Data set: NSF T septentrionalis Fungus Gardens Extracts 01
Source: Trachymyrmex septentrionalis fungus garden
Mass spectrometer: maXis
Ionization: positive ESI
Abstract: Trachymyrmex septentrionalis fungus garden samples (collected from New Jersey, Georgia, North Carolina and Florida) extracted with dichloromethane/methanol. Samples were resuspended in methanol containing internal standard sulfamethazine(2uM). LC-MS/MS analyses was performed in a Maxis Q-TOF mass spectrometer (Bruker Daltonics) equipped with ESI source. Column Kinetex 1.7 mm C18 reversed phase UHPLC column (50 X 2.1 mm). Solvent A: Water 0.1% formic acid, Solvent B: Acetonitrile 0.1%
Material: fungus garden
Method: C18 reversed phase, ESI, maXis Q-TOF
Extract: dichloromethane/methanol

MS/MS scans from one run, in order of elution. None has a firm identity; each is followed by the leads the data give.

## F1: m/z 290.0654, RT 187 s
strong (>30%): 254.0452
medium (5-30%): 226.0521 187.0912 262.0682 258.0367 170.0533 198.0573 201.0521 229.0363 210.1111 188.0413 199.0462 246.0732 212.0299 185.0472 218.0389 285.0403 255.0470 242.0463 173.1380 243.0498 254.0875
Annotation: Ion formula probably C14H12NO6+. Another ion of the same compound would help confirm this.

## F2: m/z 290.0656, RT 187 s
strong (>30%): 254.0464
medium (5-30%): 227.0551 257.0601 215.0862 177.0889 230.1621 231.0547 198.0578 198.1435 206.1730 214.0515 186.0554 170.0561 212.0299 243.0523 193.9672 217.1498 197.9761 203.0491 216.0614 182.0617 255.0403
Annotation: The ion is C14H12NO6+. Another ion of the same compound would help confirm this.

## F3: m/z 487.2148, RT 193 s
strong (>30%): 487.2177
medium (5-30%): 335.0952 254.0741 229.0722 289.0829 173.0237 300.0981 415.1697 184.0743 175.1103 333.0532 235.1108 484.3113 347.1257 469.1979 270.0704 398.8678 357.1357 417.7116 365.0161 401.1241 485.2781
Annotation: Candidate ion formulas, none certain: C26H30F3N4S+ (score 0.16, explains 74%). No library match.

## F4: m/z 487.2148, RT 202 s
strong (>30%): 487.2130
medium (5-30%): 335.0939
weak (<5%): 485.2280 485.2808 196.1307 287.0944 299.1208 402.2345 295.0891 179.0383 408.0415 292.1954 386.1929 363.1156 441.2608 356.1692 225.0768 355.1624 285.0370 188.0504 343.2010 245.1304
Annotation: Ion formula probably C21H36NaO11+. A better scan would help confirm this.

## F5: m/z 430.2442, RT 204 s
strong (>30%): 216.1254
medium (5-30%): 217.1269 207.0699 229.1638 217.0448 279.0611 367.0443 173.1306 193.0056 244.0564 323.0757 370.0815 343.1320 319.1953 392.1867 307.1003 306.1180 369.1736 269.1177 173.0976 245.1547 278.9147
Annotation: Ion formula probably C21H36NO8+. A better scan would help confirm this. Much of the strong signal is not assigned to this ion.

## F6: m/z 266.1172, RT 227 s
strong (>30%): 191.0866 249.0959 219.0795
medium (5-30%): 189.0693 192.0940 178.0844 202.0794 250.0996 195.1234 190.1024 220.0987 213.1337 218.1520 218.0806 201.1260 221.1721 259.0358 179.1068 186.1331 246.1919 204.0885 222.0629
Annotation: Ion formula probably C17H16NO2+. This spectrum alone may not be enough to confirm it.

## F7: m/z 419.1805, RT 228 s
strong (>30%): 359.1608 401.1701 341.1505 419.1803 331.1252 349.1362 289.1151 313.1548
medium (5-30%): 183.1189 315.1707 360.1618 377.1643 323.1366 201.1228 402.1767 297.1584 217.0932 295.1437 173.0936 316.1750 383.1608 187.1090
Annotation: Ion formula probably C21H27N2O7+. A better scan would help confirm this. Estimated probability 0.80.
Peaks: 201.1228: C9H17N2O3+; 289.1151: C12H19NO7+•; 295.1437: C18H19N2O2+; 297.1584: C18H21N2O2+; 313.1548: C18H21N2O3+; 315.1707: C18H23N2O3+; 323.1366: C16H21NO6+•; 341.1505: C19H21N2O4+ (C2H6O3 lost); 359.1608: C19H23N2O5+ (C2H4O2 lost); 383.1608: C21H23N2O5+ (2 H2O lost); 401.1701: C21H25N2O6+ (H2O lost); 402.1767: C21H26N2O6+•; 419.1803: precursor

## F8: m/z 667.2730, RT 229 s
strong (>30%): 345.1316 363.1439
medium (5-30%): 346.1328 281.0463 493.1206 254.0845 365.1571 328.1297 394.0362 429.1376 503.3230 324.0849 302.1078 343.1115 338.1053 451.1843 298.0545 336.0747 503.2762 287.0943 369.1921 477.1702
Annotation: Ion formula probably C34H44NaO12+. A better scan would help confirm this. Estimated probability 0.68.
Peaks: 281.0463: C7H14NaO10+; 343.1115: C26H15O+; 363.1439: C19H23O7+; 365.1571: C17H26NaO7+; 369.1921: C19H29O7+

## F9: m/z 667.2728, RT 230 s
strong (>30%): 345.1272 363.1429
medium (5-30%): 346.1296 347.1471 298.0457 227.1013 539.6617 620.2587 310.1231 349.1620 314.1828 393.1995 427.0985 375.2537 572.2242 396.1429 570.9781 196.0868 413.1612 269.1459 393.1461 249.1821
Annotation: Ion formula probably C34H44NaO12+. A better scan would help confirm this. Estimated probability 0.69.
Peaks: 249.1821: C14H26NaO2+; 345.1272: C26H17O+; 349.1620: C17H26NaO6+; 375.2537: C23H35O4+; 413.1612: C14H30NaO12+; 427.0985: C20H20NaO9+

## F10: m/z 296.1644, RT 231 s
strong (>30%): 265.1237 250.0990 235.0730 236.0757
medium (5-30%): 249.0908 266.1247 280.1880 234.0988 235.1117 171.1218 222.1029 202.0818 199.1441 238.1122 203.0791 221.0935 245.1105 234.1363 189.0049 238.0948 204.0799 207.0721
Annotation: Ion formula probably C19H22NO2+. This spectrum alone may not be enough to confirm it. Much of the strong signal is not assigned to this ion.

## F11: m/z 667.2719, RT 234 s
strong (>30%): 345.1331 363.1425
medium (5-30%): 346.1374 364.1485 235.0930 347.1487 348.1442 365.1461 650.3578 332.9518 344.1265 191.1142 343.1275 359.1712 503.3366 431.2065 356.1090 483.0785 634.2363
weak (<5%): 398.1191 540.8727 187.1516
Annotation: Ion formula probably C34H44NaO12+. Estimated probability 0.54.
Peaks: 235.0930: C11H16NaO4+; 345.1331: C19H21O6+; 347.1487: C19H23O6+; 359.1712: C17H27O8+; 431.2065: C24H31O7+

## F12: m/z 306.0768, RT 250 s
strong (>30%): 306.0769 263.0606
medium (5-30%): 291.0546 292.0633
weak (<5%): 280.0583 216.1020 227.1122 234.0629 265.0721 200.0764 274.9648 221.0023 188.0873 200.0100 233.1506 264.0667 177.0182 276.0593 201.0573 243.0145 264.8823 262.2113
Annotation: Ion formula probably C18H12NO4+. A better scan would help confirm this.

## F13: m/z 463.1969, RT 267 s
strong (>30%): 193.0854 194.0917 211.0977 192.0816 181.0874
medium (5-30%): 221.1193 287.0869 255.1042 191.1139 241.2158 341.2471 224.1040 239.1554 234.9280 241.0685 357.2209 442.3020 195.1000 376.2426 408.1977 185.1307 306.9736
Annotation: Ion formula probably C25H27N4O5+. Estimated probability 0.52.
Peaks: 181.0874: C13H11N+•; 191.1139: C6H15N4O3+; 193.0854: C11H13O3+; 194.0917: C9H12N3O2+; 195.1000: C9H13N3O2+•; 211.0977: C12H11N4+; 221.1193: C16H15N+•; 224.1040: C12H16O4+•; 241.0685: C9H11N3O5+•; 255.1042: C19H13N+•

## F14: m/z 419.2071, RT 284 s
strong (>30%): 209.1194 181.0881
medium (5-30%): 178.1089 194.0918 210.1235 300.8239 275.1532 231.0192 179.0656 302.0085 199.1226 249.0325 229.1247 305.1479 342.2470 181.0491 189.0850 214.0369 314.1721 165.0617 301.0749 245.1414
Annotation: Ion formula probably C23H31O7+. Much of the strong signal is not assigned to this ion.

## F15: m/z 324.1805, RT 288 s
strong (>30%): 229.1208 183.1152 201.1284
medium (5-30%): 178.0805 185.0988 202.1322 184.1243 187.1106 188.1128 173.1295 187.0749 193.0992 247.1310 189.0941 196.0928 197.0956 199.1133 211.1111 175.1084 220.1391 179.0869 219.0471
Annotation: Ion C17H26NO5+, likely [M+NH4]+ of C17H22O5; structure open.

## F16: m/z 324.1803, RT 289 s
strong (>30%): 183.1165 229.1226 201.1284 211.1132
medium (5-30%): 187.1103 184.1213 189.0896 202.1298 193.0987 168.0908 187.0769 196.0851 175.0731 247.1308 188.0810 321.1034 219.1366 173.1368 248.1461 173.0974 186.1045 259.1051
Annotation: The ion is C17H26NO5+. A better scan would help confirm this.

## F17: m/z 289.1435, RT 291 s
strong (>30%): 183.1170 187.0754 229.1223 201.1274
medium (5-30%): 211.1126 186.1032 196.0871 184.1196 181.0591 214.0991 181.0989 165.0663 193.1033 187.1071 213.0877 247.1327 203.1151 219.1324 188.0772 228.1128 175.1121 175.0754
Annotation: Ion C17H21O4+, likely [M+H]+ of C17H20O4; structure open. Estimated probability 0.70.
Peaks: 175.0754: C11H11O2+; 175.1121: C12H15O+; 183.1170: C14H15+; 186.1032: C13H14O+•; 187.0754: C12H11O2+; 201.1274: C14H17O+ (C3H4O3 lost); 214.0991: C14H14O2+•; 229.1223: C15H17O2+ (C2H4O2 lost); 247.1327: C15H19O3+ (C2H2O lost)

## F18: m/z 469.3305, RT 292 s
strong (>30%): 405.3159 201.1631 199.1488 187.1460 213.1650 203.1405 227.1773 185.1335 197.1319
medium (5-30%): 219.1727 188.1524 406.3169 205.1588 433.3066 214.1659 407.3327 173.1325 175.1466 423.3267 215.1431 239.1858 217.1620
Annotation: Ion formula probably C30H45O4+. A better scan would help confirm this.

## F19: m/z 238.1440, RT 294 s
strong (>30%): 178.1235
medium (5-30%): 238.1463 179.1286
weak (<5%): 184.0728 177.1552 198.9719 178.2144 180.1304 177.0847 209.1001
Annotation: Ion C13H20NO3+, likely [M+H]+ of C13H19NO3; structure open. A better scan would help confirm this. Estimated probability 0.81.
Peaks: 178.1235: C11H16NO+ (C2H4O2 lost); 238.1463: precursor

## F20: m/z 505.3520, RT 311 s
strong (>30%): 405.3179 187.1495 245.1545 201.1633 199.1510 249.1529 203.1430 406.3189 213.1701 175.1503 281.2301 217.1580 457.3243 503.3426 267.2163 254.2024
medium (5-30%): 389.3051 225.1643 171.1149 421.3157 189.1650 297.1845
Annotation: The ion is C30H49O6+. Much of the strong signal is not assigned to this ion.

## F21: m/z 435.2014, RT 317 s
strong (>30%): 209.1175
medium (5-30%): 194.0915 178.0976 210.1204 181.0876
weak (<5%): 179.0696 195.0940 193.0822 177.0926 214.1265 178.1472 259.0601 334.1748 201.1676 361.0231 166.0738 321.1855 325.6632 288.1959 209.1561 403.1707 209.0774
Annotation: Ion formula probably C23H31O8+. A better scan would help confirm this. Estimated probability 0.85.
Peaks: 179.0696: C10H11O3+; 209.1175: C12H17O3+

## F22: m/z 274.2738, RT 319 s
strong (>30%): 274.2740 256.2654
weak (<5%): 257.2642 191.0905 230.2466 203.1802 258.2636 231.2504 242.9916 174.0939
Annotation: The ion is C16H36NO2+. A better scan would help confirm this.
